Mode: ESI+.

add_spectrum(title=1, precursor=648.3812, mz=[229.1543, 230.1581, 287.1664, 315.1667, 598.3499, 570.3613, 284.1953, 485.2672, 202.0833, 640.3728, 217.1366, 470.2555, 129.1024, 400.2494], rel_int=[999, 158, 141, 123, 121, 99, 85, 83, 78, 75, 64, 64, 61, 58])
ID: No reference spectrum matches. No formula scored well. Small ions: 129.1024 C6H13N2O+. Observed at 321 s.

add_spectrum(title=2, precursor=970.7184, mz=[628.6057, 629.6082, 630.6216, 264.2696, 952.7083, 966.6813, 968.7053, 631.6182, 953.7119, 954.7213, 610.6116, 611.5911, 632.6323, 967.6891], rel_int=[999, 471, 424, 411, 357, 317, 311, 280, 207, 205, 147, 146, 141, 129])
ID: Ion formula probably C54H100NO13+. Observed at 741 s.

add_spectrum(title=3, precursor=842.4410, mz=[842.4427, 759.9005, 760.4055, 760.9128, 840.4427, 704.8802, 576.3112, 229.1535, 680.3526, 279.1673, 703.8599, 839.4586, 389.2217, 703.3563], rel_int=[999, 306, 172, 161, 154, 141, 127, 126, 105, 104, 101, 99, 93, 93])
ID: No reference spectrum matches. No formula scored well. Observed at 278 s.

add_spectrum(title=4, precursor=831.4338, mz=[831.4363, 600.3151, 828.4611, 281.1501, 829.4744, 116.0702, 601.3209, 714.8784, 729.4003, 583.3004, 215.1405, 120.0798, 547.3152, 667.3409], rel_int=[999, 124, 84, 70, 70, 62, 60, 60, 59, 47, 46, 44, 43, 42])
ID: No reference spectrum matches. No formula scored well. Small ions: 120.0798 C8H10N+, 116.0702 C5H10NO2+. Commonly read as 120.0798 (phenylalanine immonium), though other structures fit. Observed at 264 s.

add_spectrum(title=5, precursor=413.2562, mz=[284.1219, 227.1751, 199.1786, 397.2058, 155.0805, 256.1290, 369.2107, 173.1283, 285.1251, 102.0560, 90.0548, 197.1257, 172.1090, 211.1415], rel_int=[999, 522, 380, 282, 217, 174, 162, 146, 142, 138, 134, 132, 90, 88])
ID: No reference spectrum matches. No formula scored well. Small ions: 173.1283 C8H17N2O2+, 90.0548 C3H8NO2+. Observed at 255 s.

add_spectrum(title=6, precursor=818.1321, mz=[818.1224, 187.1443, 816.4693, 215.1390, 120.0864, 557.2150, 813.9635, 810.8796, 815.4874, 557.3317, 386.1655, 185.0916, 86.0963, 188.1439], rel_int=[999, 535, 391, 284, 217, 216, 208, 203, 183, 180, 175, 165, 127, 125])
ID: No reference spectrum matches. No formula scored well. Small ions: 86.0963 C5H12N+. Commonly read as 86.0963 (leucine or isoleucine immonium), though other structures fit. Observed at 265 s.

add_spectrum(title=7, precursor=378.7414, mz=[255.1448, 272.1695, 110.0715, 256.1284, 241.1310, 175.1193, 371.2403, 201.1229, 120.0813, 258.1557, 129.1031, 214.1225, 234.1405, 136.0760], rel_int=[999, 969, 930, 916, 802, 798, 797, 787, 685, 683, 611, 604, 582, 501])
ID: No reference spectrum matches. No formula scored well. Small ions: 136.0760 C8H10NO+, 120.0813 C8H10N+. Commonly read as 136.0760 (tyrosine immonium), 120.0813 (phenylalanine immonium), though other structures fit. Observed at 176 s.

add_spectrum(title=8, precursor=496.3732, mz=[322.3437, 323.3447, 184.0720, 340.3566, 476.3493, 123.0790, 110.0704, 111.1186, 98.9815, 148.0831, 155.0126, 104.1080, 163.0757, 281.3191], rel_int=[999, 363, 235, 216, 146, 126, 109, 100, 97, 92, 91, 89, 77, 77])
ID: The ion is C25H55NO6P+. This scan alone may not settle the call. Observed at 505 s.

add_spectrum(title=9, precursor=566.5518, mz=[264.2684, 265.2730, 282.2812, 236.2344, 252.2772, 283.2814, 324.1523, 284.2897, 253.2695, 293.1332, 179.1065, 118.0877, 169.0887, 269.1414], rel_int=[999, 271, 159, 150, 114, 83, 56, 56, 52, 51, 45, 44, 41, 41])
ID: Probably Cer 36:1;O2, C36H71NO3, as [M+H]+. Observed at 676 s.
Fragment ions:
179.1065 = C11H15O2+
264.2684 = C18H34N+

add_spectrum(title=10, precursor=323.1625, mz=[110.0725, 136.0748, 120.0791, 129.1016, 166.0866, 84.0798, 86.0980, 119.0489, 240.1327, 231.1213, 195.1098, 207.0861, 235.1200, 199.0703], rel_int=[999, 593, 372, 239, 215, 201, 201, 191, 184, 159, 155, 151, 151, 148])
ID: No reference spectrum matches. No formula scored well. Small ions: 84.0798 C5H10N+. Commonly read as 84.0798 (lysine or pipecolate immonium), though other structures fit. Observed at 169 s.

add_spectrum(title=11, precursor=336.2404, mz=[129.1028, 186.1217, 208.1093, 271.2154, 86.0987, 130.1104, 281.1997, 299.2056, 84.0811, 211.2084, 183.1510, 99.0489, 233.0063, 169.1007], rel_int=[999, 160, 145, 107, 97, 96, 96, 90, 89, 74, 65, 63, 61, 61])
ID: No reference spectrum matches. No formula scored well. Small ions: 169.1007 C13H13+, 129.1028 C6H13N2O+, 84.0811 C5H10N+. Observed at 361 s.

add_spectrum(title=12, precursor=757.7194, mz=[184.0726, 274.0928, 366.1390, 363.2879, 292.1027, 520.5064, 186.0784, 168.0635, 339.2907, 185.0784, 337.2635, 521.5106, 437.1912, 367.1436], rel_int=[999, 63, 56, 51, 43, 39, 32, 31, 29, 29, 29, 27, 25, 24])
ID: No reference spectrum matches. Candidate ion formulas, none certain: C47H98O4P+ (score 0.20, explains 45%). Observed at 373 s.

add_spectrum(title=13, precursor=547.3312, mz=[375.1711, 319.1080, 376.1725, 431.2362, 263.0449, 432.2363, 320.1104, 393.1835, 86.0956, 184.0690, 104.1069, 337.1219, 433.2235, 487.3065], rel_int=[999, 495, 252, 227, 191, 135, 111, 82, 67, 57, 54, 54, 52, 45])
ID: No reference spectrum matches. No formula scored well. Small ions: 104.1069 C5H14NO+, 86.0956 C5H12N+. Observed at 493 s.

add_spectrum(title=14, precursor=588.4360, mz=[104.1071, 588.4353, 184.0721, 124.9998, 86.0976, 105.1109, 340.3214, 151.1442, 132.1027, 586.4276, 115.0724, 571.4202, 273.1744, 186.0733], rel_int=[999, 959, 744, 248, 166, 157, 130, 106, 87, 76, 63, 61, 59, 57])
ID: C32H63NO6P+; most likely C32H64NO7P as [M+H-H2O]+. No structure assigned. Likely class: Glycerophospholipids. Observed at 490 s.
Fragment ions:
104.1071 = C5H14NO+
124.9998 = C2H6O4P+
132.1027 = C6H14NO2+
184.0721 = C5H15NO4P+
340.3214 = C21H42NO2+
588.4353 = C32H63NO6P+ precursor

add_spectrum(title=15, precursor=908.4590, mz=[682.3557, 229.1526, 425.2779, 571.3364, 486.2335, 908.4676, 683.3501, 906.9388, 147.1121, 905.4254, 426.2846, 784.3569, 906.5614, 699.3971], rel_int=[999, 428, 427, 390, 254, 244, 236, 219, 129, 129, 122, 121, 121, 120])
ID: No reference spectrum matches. No formula scored well. Small ions: 147.1121 C6H15N2O2+. Observed at 286 s.

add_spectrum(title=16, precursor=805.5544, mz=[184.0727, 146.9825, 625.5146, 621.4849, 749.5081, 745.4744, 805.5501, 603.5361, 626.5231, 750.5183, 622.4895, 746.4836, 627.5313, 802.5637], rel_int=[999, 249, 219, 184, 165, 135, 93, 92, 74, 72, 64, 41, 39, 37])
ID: Probably PC 38:7, C46H78NO8P, as [M+H]+. The selected precursor is its M+1 isotope peak. Observed at 738 s.

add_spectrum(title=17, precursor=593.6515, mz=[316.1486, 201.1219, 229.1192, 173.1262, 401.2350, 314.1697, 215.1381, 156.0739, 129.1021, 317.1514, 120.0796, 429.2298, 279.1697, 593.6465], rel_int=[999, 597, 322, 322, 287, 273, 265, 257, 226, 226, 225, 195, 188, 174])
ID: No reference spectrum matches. No formula scored well. Small ions: 129.1021 C6H13N2O+. Observed at 257 s.

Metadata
Sample origin: Homo sapiens
MS platform: maXis
Clinical group: cystic fibrosis
Extract: ethyl acetate and methanol
Method: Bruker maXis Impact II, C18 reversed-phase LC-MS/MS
Material: sputum
Data set: Longitudinal CF Sputum Samples
Repository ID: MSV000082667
